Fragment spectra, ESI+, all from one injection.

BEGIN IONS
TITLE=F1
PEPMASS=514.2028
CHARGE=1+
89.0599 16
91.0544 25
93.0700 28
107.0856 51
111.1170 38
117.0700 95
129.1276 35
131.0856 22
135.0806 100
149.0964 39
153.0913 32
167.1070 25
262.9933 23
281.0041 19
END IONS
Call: Candidate ion formulas, none certain: C22H32N3O11+ 0.09. By mass alone: 167.1070 C10H15O2+, 153.0913 C9H13O2+, 149.0964 C10H13O+, 135.0806 C9H11O+, 131.0856 C10H11+, 129.1276 C8H17O+, 117.0700 C9H9+, 111.1170 C8H15+, 107.0856 C8H11+, 93.0700 C7H9+, 91.0544 C7H7+, 89.0599 C4H9O2+. Commonly read as 91.0544 (benzyl or tropylium), 89.0599 (polyethylene glycol unit), though other structures fit. Elutes at 678 s.

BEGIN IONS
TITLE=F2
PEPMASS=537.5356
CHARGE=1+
281.2955 32 C18H37N2+
282.2794 100 C18H36NO+
299.3060 25 C18H39N2O+
537.5357 9 C34H69N2O2+ (precursor)
END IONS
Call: Likely N-[2-(hexadecanoylamino)ethyl]hexadecanamide, CCCCCCCCCCCCCCCC(=O)NCCNC(=O)CCCCCCCCCCCCCCC or a close isomer (C34H68N2O2, [M+H]+). Likely class: Fatty Acyls. (p = 0.73). Elutes at 679 s.
Structure candidates for C34H68N2O2 [M+H]+, most likely first: N-[2-(hexadecanoylamino)ethyl]hexadecanamide, CCCCCCCCCCCCCCCC(=O)NCCNC(=O)CCCCCCCCCCCCCCC, p=0.73; 2-hexyl-N-[2-(2-hexyldecanoylamino)ethyl]decanamide, CCCCCCCCC(CCCCCC)C(=O)NCCNC(=O)C(CCCCCC)CCCCCCCC, p=0.04; something else, p=0.23

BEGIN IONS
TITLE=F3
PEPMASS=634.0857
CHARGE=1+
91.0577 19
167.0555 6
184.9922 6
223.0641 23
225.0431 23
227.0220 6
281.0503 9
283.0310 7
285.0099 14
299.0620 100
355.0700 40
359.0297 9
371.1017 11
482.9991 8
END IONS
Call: Reads as siloxane background ion. (p = 0.95). Elutes at 679 s.

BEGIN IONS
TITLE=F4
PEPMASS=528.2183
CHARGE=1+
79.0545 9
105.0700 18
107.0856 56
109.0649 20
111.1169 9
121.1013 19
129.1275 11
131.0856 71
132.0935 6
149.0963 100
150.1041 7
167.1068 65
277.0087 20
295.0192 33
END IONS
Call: Candidate ion formulas, none certain: C25H39NO7PS+ 0.11. By mass alone: 167.1068 C10H15O2+, 149.0963 C10H13O+, 131.0856 C10H11+, 129.1275 C8H17O+, 121.1013 C9H13+, 111.1169 C8H15+, 109.0649 C7H9O+, 107.0856 C8H11+, 105.0700 C8H9+, 79.0545 C6H7+. Elutes at 679 s.

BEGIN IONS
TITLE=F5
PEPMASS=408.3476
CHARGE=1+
81.0701 15 C6H9+
83.0857 12 C6H11+
89.0599 38
95.0857 7 C7H11+
98.0965 16 C6H12N+
107.0704 4 C4H11O3+
109.1015 4 C8H13+
112.0758 20 C6H10NO+
126.0915 100 C7H12NO+
133.0861 19
133.1010 5 C10H13+
144.1021 93 C7H14NO2+
151.0968 4
195.1228 42
END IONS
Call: Ion C25H46NO3+, likely [M+H]+ of C25H45NO3; structure open. A better scan would help confirm this. (p = 0.74). Elutes at 680 s.

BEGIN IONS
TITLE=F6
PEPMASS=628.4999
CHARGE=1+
87.0444 6 C4H7O2+
89.0598 100 C4H9O2+
107.0858 3
131.0703 2
133.0861 78 C6H13O3+
177.1124 23 C8H17O4+
221.1381 4 C10H21O5+
239.1492 2
283.1758 3
327.2014 3
371.2287 4 C16H35O9+
415.2543 31 C18H39O10+
628.4999 3 C32H70NO10+ (precursor)
END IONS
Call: Tentatively CCCCCCCCCCCCCCOCCOCCOCCOCCOCCOCCOCCOCCOCCO or a related isomer (C32H66O10, [M+NH4]+). Likely class: Organooxygen compounds. (p = 0.65). Elutes at 680 s.
Structure candidates for C32H66O10 [M+NH4]+, most likely first: CCCCCCCCCCCCCCOCCOCCOCCOCCOCCOCCOCCOCCOCCO, p=0.65; something else, p=0.35

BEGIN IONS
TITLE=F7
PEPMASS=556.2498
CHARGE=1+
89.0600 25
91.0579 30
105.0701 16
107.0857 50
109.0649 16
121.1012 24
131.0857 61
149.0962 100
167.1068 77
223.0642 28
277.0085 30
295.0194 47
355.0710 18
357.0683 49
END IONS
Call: By mass alone: 167.1068 C10H15O2+, 149.0962 C10H13O+, 131.0857 C10H11+, 121.1012 C9H13+, 109.0649 C7H9O+, 107.0857 C8H11+, 105.0701 C8H9+, 89.0600 C4H9O2+. Commonly read as 89.0600 (polyethylene glycol unit), though other structures fit. Elutes at 681 s.

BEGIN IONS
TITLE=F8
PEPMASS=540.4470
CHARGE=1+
87.0442 3
89.0599 100
133.0861 77
154.1222 2
171.1494 2
177.1124 20
199.1330 2
221.1381 3
239.1495 4
283.1749 4 C12H27O7+
327.2018 48 C14H31O8+
END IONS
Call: Tentatively CCCCCCCCCCCCCCOCCOCCOCCOCCOCCOCCOCCO or a related isomer (C28H58O8, [M+NH4]+). Likely class: Organooxygen compounds. (p = 0.60). Elutes at 681 s.
Structure candidates for C28H58O8 [M+NH4]+, most likely first: CCCCCCCCCCCCCCOCCOCCOCCOCCOCCOCCOCCO, p=0.60; something else, p=0.40

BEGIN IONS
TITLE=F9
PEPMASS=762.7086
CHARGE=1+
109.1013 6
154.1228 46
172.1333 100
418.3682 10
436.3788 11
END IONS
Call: By mass alone: 172.1333 C9H18NO2+, 154.1228 C9H16NO+, 109.1013 C8H13+. Elutes at 681 s.

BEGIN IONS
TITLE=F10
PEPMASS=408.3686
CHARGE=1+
85.1013 4 C6H13+
89.0598 90
107.0704 8 C4H11O3+
126.0915 3
131.1068 2
133.0860 46
144.1022 4
151.0966 9 C6H15O4+
177.1124 7
195.1229 100 C8H19O5+
391.3435 2
408.3693 3 C22H50NO5+ (precursor)
END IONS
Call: Tentatively 2-[2-[2-(2-tetradecoxyethoxy)ethoxy]ethoxy]ethanol, CCCCCCCCCCCCCCOCCOCCOCCOCCO or a related isomer (C22H46O5, [M+NH4]+). Likely class: Organooxygen compounds. (p = 0.64). Elutes at 682 s.
Structure candidates for C22H46O5 [M+NH4]+, most likely first: 2-[2-[2-(2-tetradecoxyethoxy)ethoxy]ethoxy]ethanol, CCCCCCCCCCCCCCOCCOCCOCCOCCO, p=0.64; something else, p=0.36

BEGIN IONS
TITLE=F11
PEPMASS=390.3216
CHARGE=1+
75.0444 54 C3H7O2+
81.0702 12 C6H9+
95.0857 14 C7H11+
109.1013 65 C8H13+
121.1013 20 C9H13+
139.1120 85 C9H15O+
155.1069 75 C9H15O2+
157.1226 20 C9H17O2+
171.1382 45 C10H19O2+
173.1175 94 C9H17O3+
187.1331 46 C10H19O3+
189.1486 16 C10H21O3+
213.1489 36 C12H21O3+ loss of C9H23NO2
229.1438 100
END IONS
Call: Tentative composition C21H44NO5+. (p = 0.67). Elutes at 682 s.

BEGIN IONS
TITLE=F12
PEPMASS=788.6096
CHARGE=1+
91.0576 5
95.0490 2
97.1014 4 C7H13+
101.0965 6 C6H13O+
115.0753 6 C6H11O2+
115.1119 45 C7H15O+
117.0913 38 C6H13O2+
167.0549 3
173.1539 100 C10H21O2+
175.1330 6 C9H19O3+
193.8784 3
217.1440 2
231.1962 9 C13H27O3+
296.1255 3
END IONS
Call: Ion C40H86NO13+, likely [M+NH4]+ of C40H82O13; structure open. Likely class: Organooxygen compounds. (p = 0.88). Elutes at 684 s.
Structure candidates for C40H82O13 [M+NH4]+, most likely first: CCCCOCC(C)OCC(C)OCC(C)OCC(C)OCC(C)OCC(C)OCC(C)OCC(C)OCC(C)OCC(C)OCC(C)OCC(C)O, p=0.49; CCCCOC(C)COC(C)COC(C)COC(C)COC(C)COC(C)COC(C)COC(C)COC(C)COC(C)COC(C)COC(C)CO, p=0.15; something else, p=0.36

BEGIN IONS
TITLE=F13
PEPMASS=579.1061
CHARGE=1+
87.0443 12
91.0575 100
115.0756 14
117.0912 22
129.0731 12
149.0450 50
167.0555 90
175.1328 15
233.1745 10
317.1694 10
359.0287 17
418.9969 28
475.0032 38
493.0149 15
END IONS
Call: Reads as siloxane background ion. (p = 0.95). Elutes at 685 s.

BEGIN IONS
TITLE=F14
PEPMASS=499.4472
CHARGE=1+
81.0701 2
95.0856 15 C7H11+
97.1015 6 C7H13+
123.0805 2
140.1071 59 C8H14NO+
158.1178 100 C8H16NO2+
186.1489 5 C10H20NO2+
404.3538 5 C26H46NO2+ loss of C3H13NO2
422.3635 12 C26H48NO3+ loss of C3H11NO
END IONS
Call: Likely the lipid CAR 22:1 (C29H55NO4, [M+NH4]+). (p = 0.73). Elutes at 685 s.

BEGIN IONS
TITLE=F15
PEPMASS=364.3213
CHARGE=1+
82.0653 100 C5H8N+
83.0493 25 C5H7O+
85.1013 10 C6H13+
89.0598 58
100.0757 45 C5H10NO+
107.0703 3
133.0860 14
151.0966 34
347.3162 7
END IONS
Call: Ion formula C23H42NO2+; adduct and structure open. A better scan would help confirm this. (p = 0.97). Elutes at 687 s.

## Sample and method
Source given for the study: environmental samples
MS platform: Q Exactive
Study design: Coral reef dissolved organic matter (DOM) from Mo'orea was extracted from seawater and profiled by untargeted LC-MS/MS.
Material: seawater DOM (PPL extract)
Setting: coral reef, Mo'orea
Method: Q Exactive LC-MS/MS, PPL extract
Title: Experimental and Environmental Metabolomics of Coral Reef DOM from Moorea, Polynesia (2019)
